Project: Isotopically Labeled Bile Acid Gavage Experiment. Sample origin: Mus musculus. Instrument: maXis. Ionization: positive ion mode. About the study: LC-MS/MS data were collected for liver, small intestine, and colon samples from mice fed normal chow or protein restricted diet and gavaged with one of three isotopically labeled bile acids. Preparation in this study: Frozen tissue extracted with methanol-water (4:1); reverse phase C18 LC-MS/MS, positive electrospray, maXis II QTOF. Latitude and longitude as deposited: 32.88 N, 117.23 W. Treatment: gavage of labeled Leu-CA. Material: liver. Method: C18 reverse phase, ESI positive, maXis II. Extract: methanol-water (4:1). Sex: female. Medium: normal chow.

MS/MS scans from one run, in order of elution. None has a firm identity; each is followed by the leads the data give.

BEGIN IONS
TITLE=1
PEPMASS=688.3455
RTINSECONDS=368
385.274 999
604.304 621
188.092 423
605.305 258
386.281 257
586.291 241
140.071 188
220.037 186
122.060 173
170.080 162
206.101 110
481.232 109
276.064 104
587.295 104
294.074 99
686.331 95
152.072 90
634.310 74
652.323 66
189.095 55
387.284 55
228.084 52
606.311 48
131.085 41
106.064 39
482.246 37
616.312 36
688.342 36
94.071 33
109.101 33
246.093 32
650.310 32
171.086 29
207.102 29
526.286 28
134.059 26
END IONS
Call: [M+H]+ of C33H54NO12P; a weak lead is CCC=CCC=CCC=CCC=CCC=CCC=CCCC(=O)OC(CO)COP(=O)(O)OCCNCC1(O)OCC(O)C(O)C1O or something close to it.
Ranked candidates for C33H54NO12P [M+H]+: CCC=CCC=CCC=CCC=CCC=CCC=CCCC(=O)OC(CO)COP(=O)(O)OCCNCC1(O)OCC(O)C(O)C1O (0.37); CCC=CCC=CCC=CCC=CCC=CCC=CCCC(=O)OCC(O)COP(=O)(O)OCCNCC1(O)OCC(O)C(O)C1O (0.33); other (0.30)
Peaks: 688.342 C33H55NO12P+ (precursor); 652.323 C33H51NO10P+; 604.304 C32H47NO8P+; 481.232 C24H35NO9+•; 386.281 C21H41NO3P+; 385.274 C25H37O3+; 294.074 C10H17NO7P+; 276.064 C10H15NO6P+; 220.037 C7H11NO5P+; 206.101 C8H16NO5+; 188.092 C8H14NO4+; 140.071 C7H10NO2+; 122.060 C7H8NO+

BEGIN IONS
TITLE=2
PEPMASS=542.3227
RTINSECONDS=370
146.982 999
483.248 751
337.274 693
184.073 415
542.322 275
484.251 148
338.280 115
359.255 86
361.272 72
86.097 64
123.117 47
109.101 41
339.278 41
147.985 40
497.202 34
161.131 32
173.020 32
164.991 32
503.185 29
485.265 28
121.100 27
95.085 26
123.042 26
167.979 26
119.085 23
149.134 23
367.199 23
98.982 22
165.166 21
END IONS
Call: C26H50NNaO7P+; most likely C26H50NO7P as [M+Na]+. No structure assigned. Class: Glycerophospholipids.
Peaks: 542.322 C26H50NNaO7P+ (precursor); 483.248 C23H41NaO7P+; 361.272 C21H38NaO3+; 359.255 C21H36NaO3+; 337.274 C21H37O3+; 146.982 C2H5NaO4P+; 123.117 C9H15+; 109.101 C8H13+; 86.097 C5H12N+

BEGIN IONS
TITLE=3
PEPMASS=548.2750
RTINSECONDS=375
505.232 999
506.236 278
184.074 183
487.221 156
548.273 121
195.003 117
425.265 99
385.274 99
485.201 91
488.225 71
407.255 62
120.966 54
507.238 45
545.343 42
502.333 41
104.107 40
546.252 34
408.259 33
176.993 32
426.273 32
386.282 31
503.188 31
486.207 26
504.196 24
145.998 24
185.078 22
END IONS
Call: Ion formula probably C27H44NNaO7P+. Class: Glycerophospholipids.
Peaks: 548.273 C27H44NNaO7P+ (precursor); 505.232 C25H39NaO7P+; 487.221 C25H37NaO6P+; 425.265 C25H38NaO4+; 407.255 C25H36NaO3+; 385.274 C25H37O3+; 195.003 C3H9NaO6P+; 104.107 C5H14NO+

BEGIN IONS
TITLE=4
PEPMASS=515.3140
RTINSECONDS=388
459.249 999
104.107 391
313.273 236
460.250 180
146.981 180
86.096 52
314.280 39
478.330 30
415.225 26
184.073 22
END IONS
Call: Small ions: 104.107 C5H14NO+, 86.096 C5H12N+. Possible markers: 104.107 (choline). No confident formula. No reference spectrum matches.

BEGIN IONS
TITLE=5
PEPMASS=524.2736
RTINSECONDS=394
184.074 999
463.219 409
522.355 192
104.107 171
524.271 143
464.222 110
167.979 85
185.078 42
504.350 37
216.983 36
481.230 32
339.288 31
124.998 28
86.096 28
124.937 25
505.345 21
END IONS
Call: Small ions: 104.107 C5H14NO+. Possible markers: 104.107 (choline). Candidate ion formulas, none certain: C27H39N3NaO6+ (61% of fragment height). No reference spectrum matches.

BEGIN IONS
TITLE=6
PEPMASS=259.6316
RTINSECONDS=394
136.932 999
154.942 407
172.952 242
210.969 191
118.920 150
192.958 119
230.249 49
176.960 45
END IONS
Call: Likely inorganic or metal-containing ion.

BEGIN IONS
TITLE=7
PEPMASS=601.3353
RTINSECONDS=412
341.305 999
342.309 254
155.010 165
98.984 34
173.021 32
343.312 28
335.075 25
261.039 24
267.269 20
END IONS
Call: Likely the lipid LPI 18:0 (C27H53O12P, [M+H]+).
Peaks: 341.305 C21H41O3+; 155.010 C3H8O5P+

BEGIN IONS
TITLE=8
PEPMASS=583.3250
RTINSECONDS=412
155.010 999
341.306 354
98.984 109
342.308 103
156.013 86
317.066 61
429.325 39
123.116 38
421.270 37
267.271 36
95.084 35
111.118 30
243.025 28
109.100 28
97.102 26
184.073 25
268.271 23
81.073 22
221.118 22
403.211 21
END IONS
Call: Likely the lipid LPI 18:0 (C27H53O12P, [M+H-H2O]+).
Peaks: 341.306 C21H41O3+; 155.010 C3H8O5P+; 98.984 H4O4P+

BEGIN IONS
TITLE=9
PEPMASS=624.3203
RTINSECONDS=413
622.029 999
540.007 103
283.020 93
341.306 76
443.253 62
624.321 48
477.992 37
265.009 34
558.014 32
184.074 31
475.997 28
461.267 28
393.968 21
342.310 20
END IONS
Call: Ion formula probably C28H50NO14+. The call may need more than this one scan. Some main peaks are unassigned, so the spectrum may be mixed.

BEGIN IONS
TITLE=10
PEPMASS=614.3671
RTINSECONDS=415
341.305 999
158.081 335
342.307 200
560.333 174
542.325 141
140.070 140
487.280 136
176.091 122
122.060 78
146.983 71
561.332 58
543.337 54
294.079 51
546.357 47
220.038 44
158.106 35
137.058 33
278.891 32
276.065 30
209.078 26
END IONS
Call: Small ions: 158.081 C7H12NO3+, 140.070 C7H10NO2+. No confident formula. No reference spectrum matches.

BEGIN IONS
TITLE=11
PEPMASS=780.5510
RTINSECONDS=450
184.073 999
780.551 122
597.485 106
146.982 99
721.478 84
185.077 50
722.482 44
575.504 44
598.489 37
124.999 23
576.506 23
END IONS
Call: Ion formula probably C42H80NNaO8P+. Class: Glycerophospholipids.
Peaks: 780.551 C42H80NNaO8P+ (precursor); 721.478 C39H71NaO8P+; 575.504 C37H67O4+; 146.982 C2H5NaO4P+

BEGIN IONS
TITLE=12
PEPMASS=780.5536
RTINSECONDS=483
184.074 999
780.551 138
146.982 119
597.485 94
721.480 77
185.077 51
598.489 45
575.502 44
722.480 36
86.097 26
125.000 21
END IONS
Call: Ion formula probably C42H80NNaO8P+. Class: Glycerophospholipids.
Peaks: 780.551 C42H80NNaO8P+ (precursor); 721.480 C39H71NaO8P+; 146.982 C2H5NaO4P+

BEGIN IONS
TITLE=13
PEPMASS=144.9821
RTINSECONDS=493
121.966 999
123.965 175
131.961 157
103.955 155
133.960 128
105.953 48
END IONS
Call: Likely inorganic or metal-containing ion.

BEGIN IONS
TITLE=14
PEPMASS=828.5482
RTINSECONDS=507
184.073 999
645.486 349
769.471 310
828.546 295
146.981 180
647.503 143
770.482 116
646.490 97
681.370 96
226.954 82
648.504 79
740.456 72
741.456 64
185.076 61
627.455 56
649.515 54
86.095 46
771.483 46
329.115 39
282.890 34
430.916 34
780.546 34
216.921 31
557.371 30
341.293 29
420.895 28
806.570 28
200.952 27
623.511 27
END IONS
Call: Ion formula probably C46H80NNaO8P+. Class: Glycerophospholipids.
Peaks: 828.546 C46H80NNaO8P+ (precursor); 627.455 C39H64O4P+; 146.981 C2H5NaO4P+

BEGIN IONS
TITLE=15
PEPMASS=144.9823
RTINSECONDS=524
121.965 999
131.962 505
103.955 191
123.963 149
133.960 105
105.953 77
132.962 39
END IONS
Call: Likely inorganic or metal-containing ion.

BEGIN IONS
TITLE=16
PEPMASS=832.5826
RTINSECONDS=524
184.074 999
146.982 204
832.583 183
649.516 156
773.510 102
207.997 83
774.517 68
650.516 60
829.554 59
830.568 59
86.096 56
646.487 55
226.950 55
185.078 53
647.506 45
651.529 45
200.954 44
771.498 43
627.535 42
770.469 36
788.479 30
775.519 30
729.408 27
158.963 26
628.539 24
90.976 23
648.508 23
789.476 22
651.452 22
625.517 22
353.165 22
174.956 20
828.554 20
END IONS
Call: Ion formula probably C46H84NNaO8P+. Class: Glycerophospholipids.
Peaks: 832.583 C46H84NNaO8P+ (precursor); 773.510 C43H75NaO8P+; 627.535 C41H71O4+; 146.982 C2H5NaO4P+; 86.096 C5H12N+
